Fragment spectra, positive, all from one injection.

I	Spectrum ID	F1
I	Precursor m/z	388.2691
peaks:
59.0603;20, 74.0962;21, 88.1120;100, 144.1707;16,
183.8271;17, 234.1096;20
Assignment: Tentative composition C20H38NO6+. This scan alone may not settle the call. The spectrum may be mixed. Elutes at 1749 s. Energy setting: 30.
Annotated peaks: 74.0962 = C4H12N+ | 88.1120 = C5H14N+

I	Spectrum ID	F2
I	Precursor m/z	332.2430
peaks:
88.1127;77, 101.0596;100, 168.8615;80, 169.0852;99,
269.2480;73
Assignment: Tentative composition C17H34NO5+. The spectrum may be mixed. Elutes at 1749 s. Energy setting: 30.
Annotated peaks: 88.1127 = C5H14N+ | 101.0596 = C5H9O2+ | 169.0852 = C9H13O3+

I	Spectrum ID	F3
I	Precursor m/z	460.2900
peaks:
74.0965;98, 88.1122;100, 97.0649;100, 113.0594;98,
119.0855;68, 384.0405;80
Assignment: Tentative composition C23H42NO8+. This scan alone may not settle the call. The spectrum may be mixed. Elutes at 1749 s. Energy setting: 30.
Annotated peaks: 74.0965 = C4H12N+ | 88.1122 = C5H14N+ | 97.0649 = C6H9O+ | 113.0594 = C6H9O2+ | 119.0855 = C9H11+

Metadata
Sample origin: Caenorhabditis elegans
Instrument: Thermo Orbitrap ID-X Tribrid
Time: day 1 adult
Method: positive mode lipidomics, C18
Genotype: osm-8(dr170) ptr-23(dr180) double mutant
Medium: NGM plates with OP50, 51 mM NaCl
Material: whole worms (day 1 adults)
Sample metadata: sample source: C.Elegans tissue
Title: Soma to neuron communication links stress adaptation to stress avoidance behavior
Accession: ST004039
